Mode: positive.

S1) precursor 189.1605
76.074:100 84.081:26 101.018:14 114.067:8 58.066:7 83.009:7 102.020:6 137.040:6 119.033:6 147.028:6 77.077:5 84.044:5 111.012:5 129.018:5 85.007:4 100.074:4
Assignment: Tentative composition C9H21N2O2+. This scan alone may not settle the call. Retention 0.2 min.

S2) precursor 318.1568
144.045:100[C9H6NO+ (loss of C6H14N4O2)] 175.120:37 261.134:19[C13H17N4O2+ (loss of C2H3NO)] 158.093:11 318.159:7[precursor] 109.065:7[C7H9O+] 211.097:6[C12H11N4+ (loss of C3H9NO3)] 145.048:5 188.070:5[C11H10NO2+ (loss of C4H10N4O)] 137.060:5[C8H9O2+ (loss of C7H11N5O)] 176.120:5 116.072:5
Assignment: [M+H]+ of C15H19N5O3; best candidate, uncertain: N-(1H-indolyl-3-carbonyl)-arginine (2), N=C(N)NCCCC(NC(=O)c1c[nH]c2ccccc12)C(=O)O. (p = 0.53). Retention 2.3 min.
Ranked candidates for C15H19N5O3 [M+H]+: 0.53 N-(1H-indolyl-3-carbonyl)-arginine (2), N=C(N)NCCCC(NC(=O)c1c[nH]c2ccccc12)C(=O)O; 0.47 something else

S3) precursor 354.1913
193.086:100[C11H13O3+ (loss of C7H15NO3)] 85.027:53[C4H5O2+] 194.090:15 133.064:11[C9H9O+] 144.101:11[C7H14NO2+] 178.053:10 137.059:10[C8H9O2+] 160.042:8 354.192:8[precursor] 295.123:7 151.080:7 235.028:6 175.075:5[C11H11O2+ (loss of C7H17NO4)] 271.054:5 161.061:4
Assignment: C18H28NO6+; most likely C18H27NO6 as [M+H]+. No structure assigned. (p = 0.82). Retention 3.0 min.
Ranked candidates for C18H27NO6 [M+H]+: 0.15 COc1cc(CCCC(=O)OC(CC(=O)[O-])C[N+](C)(C)C)ccc1O (in silico); 0.85 something else

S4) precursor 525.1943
349.163:100[C17H26NaO6+ (loss of C6H8O6)] 350.167:24 525.195:12[precursor]
Assignment: Tentative composition C23H34NaO12+. (p = 0.89). Retention 3.1 min.

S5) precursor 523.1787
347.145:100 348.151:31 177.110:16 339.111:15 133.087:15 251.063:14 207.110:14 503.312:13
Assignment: Composition C23H32NaO12+; not identified further. This ion alone may not settle the call. Retention 3.2 min.

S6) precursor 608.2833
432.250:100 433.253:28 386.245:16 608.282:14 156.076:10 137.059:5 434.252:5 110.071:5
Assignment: Precursor loses C6H8O6 to 432.250. Fragments with one fitting formula: 156.076 C6H10N3O2+. Retention 3.3 min.

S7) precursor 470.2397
137.060:100[C8H9O2+] 180.103:19 271.202:16 295.186:15 138.062:14 293.148:12 165.091:10[C10H13O2+] 214.143:9[C11H20NO3+] 356.134:9[C16H22NO8+ (loss of C7H14O)] 163.075:7[C10H11O2+] 272.205:7 229.084:6 294.209:5 323.118:4
Assignment: Tentative composition C23H36NO9+. This ion alone may not settle the call. (p = 0.52). Retention 3.4 min.

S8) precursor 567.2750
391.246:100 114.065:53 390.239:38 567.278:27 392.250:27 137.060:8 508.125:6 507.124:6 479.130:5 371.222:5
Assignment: Fragments with one fitting formula: 137.060 C8H9O2+, 114.065 C4H8N3O+. Retention 3.8 min.

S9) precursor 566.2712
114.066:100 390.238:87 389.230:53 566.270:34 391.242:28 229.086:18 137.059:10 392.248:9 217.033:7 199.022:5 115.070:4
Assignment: Precursor loses C6H8O6 to 390.238. Fragments with one fitting formula: 114.066 C4H8N3O+. Candidate ion formulas, none certain: C27H40N3O10+ (score 0.13, explains 86%). Retention 3.9 min.

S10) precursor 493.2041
317.173:100[C17H26NaO4+ (loss of C6H8O6)] 299.235:32 281.226:31 493.204:28[precursor] 318.176:22 229.088:12 319.187:11[C17H28NaO4+ (loss of C6H6O6)] 379.099:11[C16H20NaO9+ (loss of C7H14O)] 282.229:10 169.062:10[C10H10NaO+] 163.076:9 190.127:8 162.138:8 203.066:7 112.075:7 149.130:6 251.177:6 314.178:6 131.085:6[C10H11+] 213.161:6 199.021:6[C6H8NaO6+] 197.057:6[C11H10NaO2+] 316.155:6 161.134:5 269.189:5[C19H25O+] 136.045:5
Assignment: C23H34NaO10+; most likely C23H34O10 as [M+Na]+. No structure assigned. This scan alone may not settle the call. (p = 0.89). Retention 4.3 min.

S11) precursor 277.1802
145.065:100[C10H9O+ (loss of C7H16O2)] 137.059:97[C8H9O2+ (loss of C9H16O)] 177.090:77[C11H13O2+ (loss of C6H12O)] 117.070:39[C9H9+ (loss of C8H16O3)] 162.067:26[C10H10O2+•] 138.062:16 143.051:14 122.035:13[C7H6O2+•] 233.048:11 146.069:9 115.054:8[C9H7+ (loss of C8H18O3)] 163.074:8[C10H11O2+ (loss of C7H14O)] 116.056:7 131.052:7 178.093:7 170.995:6 98.974:6 251.057:5 94.043:5 269.069:5 132.032:4 81.068:4
Assignment: [M+H-H2O]+ of C17H26O4, probably 6-Gingerol, CCCCCC(O)CC(=O)CCc1ccc(O)c(OC)c1. Class: Phenols. (p = 0.75). Retention 4.3 min.
Ranked candidates for C17H26O4 [M+H-H2O]+: 0.75 6-Gingerol, CCCCCC(O)CC(=O)CCc1ccc(O)c(OC)c1; 0.25 something else

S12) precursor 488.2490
137.060:100[C8H9O2+] 177.091:36[C11H13O2+] 179.070:16[C10H11O3+] 317.173:14 315.160:11 163.074:9[C10H11O2+] 178.097:7 141.017:6 189.092:6 275.164:6[C17H23O3+] 113.022:5[C5H5O3+] 277.179:5[C17H25O3+] 145.066:5 138.062:4 257.153:4[C17H21O2+]
Assignment: Tentatively CCCCCC(O)CC(=O)CCc1ccc(OC2OC(C(=O)O)C(O)C(O)C2O)c(OC)c1 or a related isomer (C23H34O10, [M+NH4]+). Class: Fatty Acyls. (p = 0.52). Retention 4.4 min.
Ranked candidates for C23H34O10 [M+NH4]+: 0.15 CCCCCC(O)CC(=O)CCc1ccc(OC2OC(C(=O)O)C(O)C(O)C2O)c(OC)c1; 0.85 something else

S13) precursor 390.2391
114.066:100[C4H8N3O+] 137.060:36[C8H9O2+] 390.239:13[precursor] 115.069:4 213.086:4[C9H13N2O4+ (loss of C12H19N)]
Assignment: Tentative composition C21H32N3O4+. This ion alone may not settle the call. (p = 0.80). Retention 4.4 min.

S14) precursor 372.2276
137.060:100[C8H9O2+] 372.228:83[precursor] 236.176:50[C13H22N3O+ (loss of C8H8O2)] 248.177:25[C16H24O2+•] 164.082:17[C8H10N3O+] 237.178:14 138.064:10 208.180:8[C12H22N3+ (loss of C9H8O3)] 249.180:7 151.070:4
Assignment: C21H30N3O3+; most likely C21H29N3O3 as [M+H]+. No structure assigned. (p = 0.85). Retention 4.5 min.

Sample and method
Source: Homo sapiens
MS platform: maXis
Preparation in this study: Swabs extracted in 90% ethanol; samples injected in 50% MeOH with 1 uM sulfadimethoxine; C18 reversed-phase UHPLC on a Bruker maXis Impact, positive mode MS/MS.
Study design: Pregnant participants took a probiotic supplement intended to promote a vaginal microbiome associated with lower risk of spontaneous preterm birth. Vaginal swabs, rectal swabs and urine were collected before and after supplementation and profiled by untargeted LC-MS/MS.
Treatment: after probiotic supplement
Clinical group: pregnant
Method: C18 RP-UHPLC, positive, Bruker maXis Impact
Material: urine
Data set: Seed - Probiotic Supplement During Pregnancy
